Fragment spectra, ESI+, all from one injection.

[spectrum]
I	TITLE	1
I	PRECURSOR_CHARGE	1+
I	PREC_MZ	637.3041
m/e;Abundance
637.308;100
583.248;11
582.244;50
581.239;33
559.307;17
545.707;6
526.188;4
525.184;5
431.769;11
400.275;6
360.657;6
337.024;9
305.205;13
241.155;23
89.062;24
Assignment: Best ion formula, uncertain: C37H43FN2NaO5+. Elutes at 15.4 min.

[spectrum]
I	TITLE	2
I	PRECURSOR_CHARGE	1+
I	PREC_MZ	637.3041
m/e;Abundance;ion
582.250;32;
581.241;37;C19H38N6NaO13+ loss of C4H8
527.185;15;
526.180;14;
525.184;27;
470.120;31;
469.117;14;
414.063;15;
410.393;16;
393.087;23;
383.119;15;C14H23O12+
337.023;100;
335.216;37;
281.049;32;
279.205;18;
163.014;21;
147.116;23;C11H15+
73.047;32;
Assignment: Best ion formula, uncertain: C23H46N6NaO13+. Elutes at 15.4 min.
Chance of each structure for C23H46N6O13 [M+Na]+: Neomycin, NCC1OC(OC2C(CO)OC(OC3C(O)C(N)CC(N)C3OC3OC(CN)C(O)C(O)C3N)C2O)C(N)C(O)C1O, p=0.10; none of these, p=0.90

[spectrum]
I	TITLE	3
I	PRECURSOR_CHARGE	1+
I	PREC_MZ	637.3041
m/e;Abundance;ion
565.319;8;
548.389;8;
340.354;7;
337.019;21;
321.138;7;
239.045;33;
227.048;8;
163.015;27;
161.130;7;
148.122;8;
147.117;15;C11H15+
141.069;12;
105.069;18;C8H9+
91.054;6;C7H7+
83.084;8;C6H11+
62.981;8;
57.069;100;C4H9+
55.054;21;C4H7+
Assignment: Tentatively Neomycin, NCC1OC(OC2C(CO)OC(OC3C(O)C(N)CC(N)C3OC3OC(CN)C(O)C(O)C3N)C2O)C(N)C(O)C1O or a related isomer (C23H46N6O13, [M+Na]+). A better scan would help confirm this. Elutes at 15.4 min.
Chance of each structure for C23H46N6O13 [M+Na]+: Neomycin, NCC1OC(OC2C(CO)OC(OC3C(O)C(N)CC(N)C3OC3OC(CN)C(O)C(O)C3N)C2O)C(N)C(O)C1O, p=0.55; none of these, p=0.45

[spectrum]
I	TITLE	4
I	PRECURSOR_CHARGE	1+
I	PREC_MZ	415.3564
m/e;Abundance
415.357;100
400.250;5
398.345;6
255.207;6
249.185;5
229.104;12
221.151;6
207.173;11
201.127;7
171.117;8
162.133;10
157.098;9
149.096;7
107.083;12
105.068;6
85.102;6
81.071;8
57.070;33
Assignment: Best ion formula, uncertain: C28H47O2+. Elutes at 15.4 min.

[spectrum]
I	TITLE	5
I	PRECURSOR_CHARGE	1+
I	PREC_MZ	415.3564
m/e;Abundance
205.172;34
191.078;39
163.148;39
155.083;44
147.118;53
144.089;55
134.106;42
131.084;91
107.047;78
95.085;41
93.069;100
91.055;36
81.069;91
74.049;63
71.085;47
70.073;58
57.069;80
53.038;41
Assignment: Composition C28H47O2+; not identified further. A better scan would help confirm this. Much of the strong signal is not assigned to this ion. Elutes at 15.4 min.

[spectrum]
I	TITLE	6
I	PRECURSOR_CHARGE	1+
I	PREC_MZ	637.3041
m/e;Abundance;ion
637.303;100;C23H46N6NaO13+ (precursor)
582.252;27;
582.141;10;
581.247;76;
525.176;10;C15H30N6NaO13+
504.097;12;
469.114;14;C11H22N6NaO13+
343.223;20;
294.245;25;
266.141;17;C15H16N5+
265.212;16;
244.213;12;C11H26N5O+
241.103;15;
225.147;20;
195.061;22;
187.015;13;
133.087;20;
115.074;12;C6H11O2+
Assignment: Tentatively Neomycin, NCC1OC(OC2C(CO)OC(OC3C(O)C(N)CC(N)C3OC3OC(CN)C(O)C(O)C3N)C2O)C(N)C(O)C1O or a related isomer (C23H46N6O13, [M+Na]+). A better scan would help confirm this. Elutes at 15.4 min.
Chance of each structure for C23H46N6O13 [M+Na]+: Neomycin, NCC1OC(OC2C(CO)OC(OC3C(O)C(N)CC(N)C3OC3OC(CN)C(O)C(O)C3N)C2O)C(N)C(O)C1O, p=0.54; none of these, p=0.46

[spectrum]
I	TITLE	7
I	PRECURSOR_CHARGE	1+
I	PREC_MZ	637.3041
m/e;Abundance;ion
582.241;48;
581.242;67;
525.176;63;C15H30N6NaO13+
470.122;45;
469.117;79;
393.083;100;
365.256;30;
337.023;73;
327.288;33;
277.214;26;
169.100;38;
163.016;28;
160.082;27;
147.115;32;
145.103;28;
91.054;23;C7H7+
59.049;28;C3H7O+
57.071;92;C4H9+
Assignment: Best ion formula, uncertain: C23H46N6NaO13+. Elutes at 15.4 min.
Chance of each structure for C23H46N6O13 [M+Na]+: Neomycin, NCC1OC(OC2C(CO)OC(OC3C(O)C(N)CC(N)C3OC3OC(CN)C(O)C(O)C3N)C2O)C(N)C(O)C1O, p=0.10; none of these, p=0.90

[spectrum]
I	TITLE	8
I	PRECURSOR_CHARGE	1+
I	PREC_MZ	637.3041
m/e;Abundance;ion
337.017;59;
333.325;25;
196.191;14;
182.893;11;
181.035;11;
175.014;28;
163.015;27;
147.117;39;C11H15+
141.066;23;C6H9N2O2+
139.119;18;
95.086;15;C7H11+
83.082;7;
83.048;75;C5H7O+
67.054;15;C5H7+
65.038;39;C5H5+
57.070;100;C4H9+
55.053;12;C4H7+
55.016;19;
Assignment: Tentatively Neomycin, NCC1OC(OC2C(CO)OC(OC3C(O)C(N)CC(N)C3OC3OC(CN)C(O)C(O)C3N)C2O)C(N)C(O)C1O or a related isomer (C23H46N6O13, [M+Na]+). A better scan would help confirm this. Elutes at 15.4 min.
Chance of each structure for C23H46N6O13 [M+Na]+: Neomycin, NCC1OC(OC2C(CO)OC(OC3C(O)C(N)CC(N)C3OC3OC(CN)C(O)C(O)C3N)C2O)C(N)C(O)C1O, p=0.54; none of these, p=0.46

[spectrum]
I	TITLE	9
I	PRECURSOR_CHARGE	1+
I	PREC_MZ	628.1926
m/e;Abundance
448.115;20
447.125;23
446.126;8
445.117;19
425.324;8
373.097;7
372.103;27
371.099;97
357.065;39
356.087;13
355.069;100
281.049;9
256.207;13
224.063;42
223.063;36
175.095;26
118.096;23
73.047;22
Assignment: Likely siloxane background ion. A better scan would help confirm this. Elutes at 15.4 min.

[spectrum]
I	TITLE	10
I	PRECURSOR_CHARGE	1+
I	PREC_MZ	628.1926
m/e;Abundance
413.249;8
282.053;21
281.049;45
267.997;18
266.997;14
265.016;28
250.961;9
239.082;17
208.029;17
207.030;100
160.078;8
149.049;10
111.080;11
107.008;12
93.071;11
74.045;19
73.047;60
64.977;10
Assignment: Likely siloxane background ion. Elutes at 15.4 min.

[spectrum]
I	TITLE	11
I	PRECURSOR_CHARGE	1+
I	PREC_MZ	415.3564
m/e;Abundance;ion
170.102;27;
165.067;29;
157.101;29;C12H13+
121.064;64;C8H9O+
119.085;64;C9H11+
107.085;58;C8H11+
107.049;27;C7H7O+
95.084;85;
95.069;28;
93.069;100;C7H9+
91.052;40;
81.070;65;C6H9+
79.056;27;
77.037;30;
69.070;60;C5H9+
65.039;40;C5H5+
57.070;83;C4H9+
55.054;91;C4H7+
Assignment: Composition C28H47O2+; not identified further. A better scan would help confirm this. Elutes at 15.4 min.
Chance of each structure for C28H46O2 [M+H]+: CC(C)C(C)CCC(C)C1CCC2C3CCC4CC(=O)C=CC4(C)C3C(O)CC12C, p=0.08; 5a-Campestan-3,6-dion, CC(C)C(C)CCC(C)C1CCC2C3CC(=O)C4CC(=O)CCC4(C)C3CCC12C, p=0.03; none of these, p=0.89

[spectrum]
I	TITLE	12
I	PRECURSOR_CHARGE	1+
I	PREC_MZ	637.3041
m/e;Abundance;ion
637.302;100;C37H43FN2NaO5+ (precursor)
597.249;6;
582.243;24;
581.240;37;C33H35FN2NaO5+ loss of C4H8
575.337;20;
526.195;4;
503.262;4;
475.332;11;
414.217;5;
402.259;4;
383.316;7;
337.846;4;
327.192;9;
304.193;6;
237.168;17;C11H25O5+
161.116;12;C8H17O3+ (piece *CC(O)CC(=O)OC(C)(C)C)
147.067;8;C9H9NO+•
97.100;11;C7H13+
Assignment: Likely CC(C)c1c(C(=O)Nc2ccccc2)c(-c2ccccc2)c(-c2ccc(F)cc2)n1CCC(O)CC(O)CC(=O)OC(C)(C)C (C37H43FN2O5, [M+Na]+). Elutes at 15.4 min.
Chance of each structure for C37H43FN2O5 [M+Na]+: CC(C)c1c(C(=O)Nc2ccccc2)c(-c2ccccc2)c(-c2ccc(F)cc2)n1CCC(O)CC(O)CC(=O)OC(C)(C)C, p=0.70; none of these, p=0.30

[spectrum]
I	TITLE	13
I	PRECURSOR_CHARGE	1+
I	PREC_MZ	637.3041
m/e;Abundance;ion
582.247;20;
581.239;62;C19H38N6NaO13+ loss of C4H8
534.966;12;
526.185;16;
525.176;83;C15H30N6NaO13+
509.393;11;
394.430;11;
393.092;9;
338.312;9;
337.022;73;
333.320;18;C17H41N4O2+
311.288;13;C14H36N6Na+
259.168;11;
239.044;26;C13H7N2O3+
177.114;16;C9H13N4+
173.077;12;
147.064;22;
57.070;100;C4H9+
Assignment: Best ion formula, uncertain: C23H46N6NaO13+. Elutes at 15.4 min.
Chance of each structure for C23H46N6O13 [M+Na]+: Neomycin, NCC1OC(OC2C(CO)OC(OC3C(O)C(N)CC(N)C3OC3OC(CN)C(O)C(O)C3N)C2O)C(N)C(O)C1O, p=0.19; none of these, p=0.81

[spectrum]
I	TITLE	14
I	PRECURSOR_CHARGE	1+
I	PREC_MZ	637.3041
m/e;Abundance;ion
393.090;17;
335.336;14;
333.320;17;C17H41N4O2+
240.082;13;C6H14N3O7+
227.044;16;C12H7N2O3+
163.015;41;
147.118;48;C11H15+
132.093;33;C10H12+•
121.099;30;
119.085;16;C9H11+
107.048;28;C7H7O+
105.068;32;
83.086;38;C6H11+
83.050;29;C5H7O+
83.011;10;C2H4NaO2+
58.073;17;
57.069;100;C4H9+
55.056;39;
Assignment: Tentatively Neomycin, NCC1OC(OC2C(CO)OC(OC3C(O)C(N)CC(N)C3OC3OC(CN)C(O)C(O)C3N)C2O)C(N)C(O)C1O or a related isomer (C23H46N6O13, [M+Na]+). Likely class: Organooxygen compounds. Elutes at 15.4 min.
Chance of each structure for C23H46N6O13 [M+Na]+: Neomycin, NCC1OC(OC2C(CO)OC(OC3C(O)C(N)CC(N)C3OC3OC(CN)C(O)C(O)C3N)C2O)C(N)C(O)C1O, p=0.43; none of these, p=0.57

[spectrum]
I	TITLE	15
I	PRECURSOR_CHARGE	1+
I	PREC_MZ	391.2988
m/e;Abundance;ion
391.299;100;C28H39O+ (precursor)
373.289;17;C28H37+ loss of H2O
349.155;31;
267.175;14;C19H23O+
240.180;30;
239.179;22;C18H23+
238.174;12;
233.229;10;
213.163;14;C16H21+
197.134;12;
196.125;20;C15H16+•
151.097;11;
126.051;12;
113.058;16;
111.117;36;C8H15+
109.104;12;
69.070;36;C5H9+
57.070;29;C4H9+
Assignment: Best ion formula, uncertain: C28H39O+. Elutes at 15.4 min.

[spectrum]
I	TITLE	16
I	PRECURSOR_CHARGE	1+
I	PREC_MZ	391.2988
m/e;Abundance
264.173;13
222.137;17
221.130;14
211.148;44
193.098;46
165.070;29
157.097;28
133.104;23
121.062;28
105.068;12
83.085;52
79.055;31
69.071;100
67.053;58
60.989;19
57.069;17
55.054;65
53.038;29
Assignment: Formula candidates: C28H39O+ 0.76. Assuming C28H39O+: fragments: 211.148 C16H19+, 165.070 C13H9+, 83.085 C6H11+, 79.055 C6H7+, 69.071 C5H9+, 67.053 C5H7+, 57.069 C4H9+, 55.054 C4H7+, 53.038 C4H5+. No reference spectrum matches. Elutes at 15.4 min.

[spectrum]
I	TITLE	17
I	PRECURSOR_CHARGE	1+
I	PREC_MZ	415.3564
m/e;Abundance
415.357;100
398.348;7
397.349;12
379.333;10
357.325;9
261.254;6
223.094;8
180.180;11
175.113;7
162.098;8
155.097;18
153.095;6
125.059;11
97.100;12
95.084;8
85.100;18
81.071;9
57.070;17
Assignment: Best ion formula, uncertain: C28H47O2+. Elutes at 15.5 min.

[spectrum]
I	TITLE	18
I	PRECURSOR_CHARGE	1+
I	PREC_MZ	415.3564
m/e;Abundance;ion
373.272;17;
187.112;16;C13H15O+
169.096;20;
157.100;19;C12H13+
145.064;23;C10H9O+
144.092;30;
134.092;12;
131.085;19;C10H11+
129.069;33;C10H9+
107.084;18;C8H11+
105.068;24;
95.086;20;C7H11+
81.070;100;C6H9+
79.054;45;C6H7+
77.005;13;
69.034;12;C4H5O+
67.054;48;C5H7+
55.054;24;C4H7+
Assignment: Best ion formula, uncertain: C28H47O2+. Elutes at 15.5 min.
Chance of each structure for C28H46O2 [M+H]+: 4alpha-formyl-5alpha-cholest-8-en-3beta-ol, CC(C)CCCC(C)C1CCC2C3=C(CCC21C)C1(C)CCC(O)C(C=O)C1CC3, p=0.15; CC(C)CCCC(C)C1CCC2(C=O)C3=CCC4CC(O)CCC4(C)C3CCC12C, p=0.07; CC(C)CCCC(C)C1CCC2C3CCC4CC(=O)C(=CO)CC4(C)C3CCC12C, p=0.05; none of these, p=0.73

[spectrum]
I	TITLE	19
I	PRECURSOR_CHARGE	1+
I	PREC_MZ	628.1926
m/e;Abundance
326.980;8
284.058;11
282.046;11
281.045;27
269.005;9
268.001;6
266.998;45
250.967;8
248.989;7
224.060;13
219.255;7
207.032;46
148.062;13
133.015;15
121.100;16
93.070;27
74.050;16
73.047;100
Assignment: Likely siloxane background ion. Elutes at 15.5 min.

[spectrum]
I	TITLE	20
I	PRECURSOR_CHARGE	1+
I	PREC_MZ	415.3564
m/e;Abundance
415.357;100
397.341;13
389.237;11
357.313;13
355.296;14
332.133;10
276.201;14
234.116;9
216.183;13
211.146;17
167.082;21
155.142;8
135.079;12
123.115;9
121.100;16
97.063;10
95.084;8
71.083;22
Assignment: Best ion formula, uncertain: C28H47O2+. Elutes at 15.5 min.

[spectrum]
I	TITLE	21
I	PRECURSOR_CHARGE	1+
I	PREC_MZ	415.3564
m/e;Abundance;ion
283.203;13;
208.206;11;
201.126;13;
171.114;11;
163.147;18;C12H19+
161.096;14;C11H13O+
155.083;12;
149.024;25;
143.083;19;
136.119;11;
135.116;25;C10H15+
135.080;15;C9H11O+
133.067;22;
107.086;43;C8H11+
99.079;11;
97.065;18;C6H9O+
95.086;100;C7H11+
57.070;40;C4H9+
Assignment: C28H47O2+; most likely C28H46O2 as [M+H]+. No structure assigned. Likely class: Steroids and steroid derivatives. Elutes at 15.5 min.
Chance of each structure for C28H46O2 [M+H]+: Cholesterol Formate, CC(C)CCCC(C)C1CCC2C3CC=C4CC(OC=O)CCC4(C)C3CCC12C, p=0.24; CC(C)CCCC(C)C1CCC2C3CC=C4CC(C(=O)O)CCC4(C)C3CCC12C, p=0.07; CC(C)C(C)C=CC(C)C1CCC2C3CC=C4CC(O)CCC4(CO)C3CCC12C, p=0.06; CC(C)CCCC(C)C1CCC2C3CC=C4C(C=O)C(O)CCC4(C)C3CCC12C, p=0.03; CC(CCC1(C(C)C)CO1)C1CCC2C3CC=C4CC(O)CCC4(C)C3CCC12C, p=0.03; none of these, p=0.57

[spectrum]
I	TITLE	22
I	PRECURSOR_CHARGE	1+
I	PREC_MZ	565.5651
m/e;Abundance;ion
565.569;100;C36H73N2O2+ (precursor)
531.349;33;
329.340;11;
328.338;25;
327.336;66;C20H43N2O+
311.294;11;C20H39O2+
310.333;23;
310.310;26;C20H40NO+
309.328;19;C20H41N2+
300.305;41;
299.304;81;C18H39N2O+
283.282;10;
282.292;14;
281.295;14;C18H37N2+
279.276;26;
203.088;18;
128.069;11;
Assignment: Best ion formula, uncertain: C36H73N2O2+. Elutes at 15.5 min.
Chance of each structure for C36H72N2O2 [M+H]+: N-[2-(hexadecanoylamino)ethyl]octadecanamide, CCCCCCCCCCCCCCCCCC(=O)NCCNC(=O)CCCCCCCCCCCCCCC, p=0.35; N-[4-(hexadecanoylamino)butyl]hexadecanamide, CCCCCCCCCCCCCCCC(=O)NCCCCNC(=O)CCCCCCCCCCCCCCC, p=0.10; none of these, p=0.55

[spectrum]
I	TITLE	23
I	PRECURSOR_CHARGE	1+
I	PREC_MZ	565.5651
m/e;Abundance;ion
493.337;6;
475.302;11;
312.296;15;
311.313;7;
310.308;37;C20H40NO+
309.326;6;C20H41N2+
283.285;21;
282.280;100;C18H36NO+
281.295;14;C18H37N2+
280.263;5;C18H34NO+
197.076;16;
141.127;11;C9H17O+
85.099;14;
Assignment: C36H73N2O2+; most likely C36H72N2O2 as [M+H]+. No structure assigned. Elutes at 15.5 min.
Chance of each structure for C36H72N2O2 [M+H]+: N-[2-(hexadecanoylamino)ethyl]octadecanamide, CCCCCCCCCCCCCCCCCC(=O)NCCNC(=O)CCCCCCCCCCCCCCC, p=0.30; N-[4-(hexadecanoylamino)butyl]hexadecanamide, CCCCCCCCCCCCCCCC(=O)NCCCCNC(=O)CCCCCCCCCCCCCCC, p=0.07; none of these, p=0.63

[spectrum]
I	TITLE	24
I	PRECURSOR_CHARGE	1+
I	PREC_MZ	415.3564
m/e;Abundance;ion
169.101;16;C13H13+
157.098;16;
149.130;14;
145.101;24;C11H13+
142.077;18;C11H10+•
134.103;15;
131.084;12;
129.065;17;
122.068;28;
121.066;39;
107.085;28;C8H11+
97.103;13;
95.086;81;C7H11+
93.069;34;C7H9+
91.054;44;C7H7+
71.085;28;C5H11+
69.070;15;C5H9+
55.054;100;C4H7+
Assignment: Best ion formula, uncertain: C28H47O2+. Elutes at 15.5 min.
Chance of each structure for C28H46O2 [M+H]+: 4alpha-formyl-5alpha-cholest-8-en-3beta-ol, CC(C)CCCC(C)C1CCC2C3=C(CCC21C)C1(C)CCC(O)C(C=O)C1CC3, p=0.11; 5a-Campestan-3,6-dion, CC(C)C(C)CCC(C)C1CCC2C3CC(=O)C4CC(=O)CCC4(C)C3CCC12C, p=0.06; none of these, p=0.83

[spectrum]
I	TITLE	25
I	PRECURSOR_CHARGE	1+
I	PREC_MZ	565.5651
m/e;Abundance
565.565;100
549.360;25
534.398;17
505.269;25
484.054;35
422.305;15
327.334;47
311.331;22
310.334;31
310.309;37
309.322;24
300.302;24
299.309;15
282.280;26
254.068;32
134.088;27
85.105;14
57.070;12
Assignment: Best ion formula, uncertain: C36H73N2O2+. Elutes at 15.5 min.

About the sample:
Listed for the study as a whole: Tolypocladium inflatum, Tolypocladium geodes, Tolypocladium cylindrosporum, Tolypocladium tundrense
Mass spectrometer: 6545 Q-TOF LC/MS
Preparation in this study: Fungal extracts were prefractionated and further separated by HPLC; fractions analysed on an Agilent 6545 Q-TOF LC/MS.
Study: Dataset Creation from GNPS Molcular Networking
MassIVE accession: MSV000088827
